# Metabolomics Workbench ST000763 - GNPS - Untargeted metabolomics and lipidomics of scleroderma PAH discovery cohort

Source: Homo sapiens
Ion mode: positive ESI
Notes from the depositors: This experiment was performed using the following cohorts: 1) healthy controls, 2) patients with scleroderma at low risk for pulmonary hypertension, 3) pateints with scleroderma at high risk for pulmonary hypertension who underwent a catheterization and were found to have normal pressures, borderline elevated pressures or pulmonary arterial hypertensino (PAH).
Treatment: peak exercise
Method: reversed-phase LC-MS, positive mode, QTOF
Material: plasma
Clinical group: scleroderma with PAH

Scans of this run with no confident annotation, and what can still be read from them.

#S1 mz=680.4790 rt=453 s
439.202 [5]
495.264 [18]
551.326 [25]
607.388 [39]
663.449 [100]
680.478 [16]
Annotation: Likely Tris(2,4-di-tert-butylphenyl)phosphate, CC(C)(C)c1ccc(OP(=O)(Oc2ccc(C(C)(C)C)cc2C(C)(C)C)Oc2ccc(C(C)(C)C)cc2C(C)(C)C)c(C(C)(C)C)c1 (C42H63O4P, [M+NH4]+). Class: Organic phosphoric acids and derivatives. Estimated probability 0.73.
Fragment ions: m/z 439.202 C26H32O4P+; m/z 495.264 C30H40O4P+; m/z 551.326 C34H48O4P+; m/z 607.388 C38H56O4P+ loss of C4H11N; m/z 663.449 C42H64O4P+ loss of NH3; m/z 680.478 C42H67NO4P+ precursor
Ranked candidates for C42H63O4P [M+NH4]+: Tris(2,4-di-tert-butylphenyl)phosphate, CC(C)(C)c1ccc(OP(=O)(Oc2ccc(C(C)(C)C)cc2C(C)(C)C)Oc2ccc(C(C)(C)C)cc2C(C)(C)C)c(C(C)(C)C)c1, p=73%; tris(3,5-ditert-butylphenyl) phosphate, CC(C)(C)c1cc(OP(=O)(Oc2cc(C(C)(C)C)cc(C(C)(C)C)c2)Oc2cc(C(C)(C)C)cc(C(C)(C)C)c2)cc(C(C)(C)C)c1, p=4%; other, p=23%

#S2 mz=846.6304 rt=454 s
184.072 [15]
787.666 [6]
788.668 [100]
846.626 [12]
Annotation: Ion formula probably C48H90NNaO7P+. A better scan would help confirm this. Much of the strong signal is not assigned to this ion.

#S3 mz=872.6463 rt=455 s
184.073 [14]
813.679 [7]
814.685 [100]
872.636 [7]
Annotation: Ion formula probably C50H92NNaO7P+. Much of the strong signal is not assigned to this ion.

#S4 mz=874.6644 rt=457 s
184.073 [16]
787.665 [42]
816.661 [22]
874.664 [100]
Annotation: Ion formula probably C52H93NO7P+.

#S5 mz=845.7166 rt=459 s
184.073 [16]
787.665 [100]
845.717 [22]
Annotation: Ion formula probably C48H97N2O9+. Another ion of the same compound would help confirm this. Estimated probability 0.64.
Fragment ions: m/z 184.073 C9H12O4+•; m/z 787.665 C46H91O9+ loss of C2H6N2; m/z 845.717 C48H97N2O9+ precursor

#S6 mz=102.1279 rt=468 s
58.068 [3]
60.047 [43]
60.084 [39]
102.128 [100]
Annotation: Ion formula probably C6H16N+.

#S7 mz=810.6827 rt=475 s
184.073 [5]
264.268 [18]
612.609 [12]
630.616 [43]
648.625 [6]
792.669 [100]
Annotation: A weak lead: HexCer 42:2;O2, C48H91NO8, [M+H]+. Estimated probability 0.55.
Fragment ions: m/z 264.268 C18H34N+; m/z 612.609 C42H78NO+; m/z 630.616 C42H80NO2+; m/z 648.625 C42H82NO3+; m/z 792.669 C48H90NO7+ loss of H2O

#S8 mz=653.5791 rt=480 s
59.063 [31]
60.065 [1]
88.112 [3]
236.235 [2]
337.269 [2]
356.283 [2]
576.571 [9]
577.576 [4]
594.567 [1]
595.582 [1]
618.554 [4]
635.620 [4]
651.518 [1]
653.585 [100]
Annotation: Ion formula probably C39H77N2O5+. A better scan would help confirm this.

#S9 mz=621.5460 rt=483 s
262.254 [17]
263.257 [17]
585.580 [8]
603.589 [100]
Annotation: Ion formula probably C39H73O5+. Much of the strong signal is not assigned to this ion.

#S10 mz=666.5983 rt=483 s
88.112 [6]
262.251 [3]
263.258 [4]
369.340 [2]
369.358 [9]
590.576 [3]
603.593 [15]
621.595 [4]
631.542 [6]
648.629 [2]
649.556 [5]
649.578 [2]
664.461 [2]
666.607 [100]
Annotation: Ion formula probably C41H80NO5+. A better scan would help confirm this. Estimated probability 0.74.
Fragment ions: m/z 649.578 C41H77O5+ loss of NH3; m/z 666.607 C41H80NO5+ precursor

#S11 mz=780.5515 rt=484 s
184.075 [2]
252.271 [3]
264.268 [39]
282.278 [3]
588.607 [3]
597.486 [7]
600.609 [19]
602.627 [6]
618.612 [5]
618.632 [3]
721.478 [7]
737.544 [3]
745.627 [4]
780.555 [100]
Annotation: A weak lead: PC 36:5, C44H78NO8P, [M+H]+. The call may need more than this one scan. Estimated probability 0.54.
Fragment ions: m/z 184.075 C12H10NO+; m/z 264.268 C18H34N+; m/z 282.278 C18H36NO+; m/z 600.609 C41H78NO+; m/z 721.478 C41H70O8P+ loss of C3H9N; m/z 737.544 C43H78O7P+ loss of HNCO; m/z 780.555 C44H79NO8P+ precursor

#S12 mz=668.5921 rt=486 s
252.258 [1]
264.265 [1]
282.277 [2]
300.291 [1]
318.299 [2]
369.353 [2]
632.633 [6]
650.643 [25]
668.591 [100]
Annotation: Composition C42H79NNaO3+; not identified further. Another ion of the same compound would help confirm this.

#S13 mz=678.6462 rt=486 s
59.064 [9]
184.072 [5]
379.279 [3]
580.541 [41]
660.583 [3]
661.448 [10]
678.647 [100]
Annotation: Reads as inorganic or metal-containing ion. A better scan would help confirm this. Estimated probability 0.77.

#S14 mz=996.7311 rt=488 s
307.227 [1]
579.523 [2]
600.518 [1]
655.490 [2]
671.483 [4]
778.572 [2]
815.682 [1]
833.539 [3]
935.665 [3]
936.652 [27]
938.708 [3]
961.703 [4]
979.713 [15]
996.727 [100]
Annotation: Probably Hex2Cer 42:1;O2, C54H103NO13, as [M+Na]+. Another ion of the same compound would help confirm this. Estimated probability 0.75.
Fragment ions: m/z 307.227 C19H31O3+; m/z 600.518 C35H70NO6+; m/z 778.572 C41H80NO12+; m/z 996.727 C54H103NNaO13+ precursor

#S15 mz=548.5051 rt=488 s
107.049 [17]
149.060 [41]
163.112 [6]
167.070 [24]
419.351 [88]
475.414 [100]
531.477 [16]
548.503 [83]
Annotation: Likely Irganox 1076, CCCCCCCCCCCCCCCCCCOC(=O)CCc1cc(C(C)(C)C)c(O)c(C(C)(C)C)c1 or a close isomer (C35H62O3, [M+NH4]+). Class: Fatty Acyls. Estimated probability 0.87.
Fragment ions: m/z 107.049 C7H7O+; m/z 149.060 C9H9O2+; m/z 163.112 C11H15O+; m/z 167.070 C9H11O3+; m/z 419.351 C27H47O3+; m/z 475.414 C31H55O3+ loss of C4H11N; m/z 531.477 C35H63O3+ loss of NH3; m/z 548.503 C35H66NO3+ precursor
Ranked candidates for C35H62O3 [M+NH4]+: Irganox 1076, CCCCCCCCCCCCCCCCCCOC(=O)CCc1cc(C(C)(C)C)c(O)c(C(C)(C)C)c1, p=39%; octadecyl 3-(2,3-ditert-butyl-4-hydroxyphenyl)propanoate, CCCCCCCCCCCCCCCCCCOC(=O)CCc1ccc(O)c(C(C)(C)C)c1C(C)(C)C, p=3%; other, p=58%
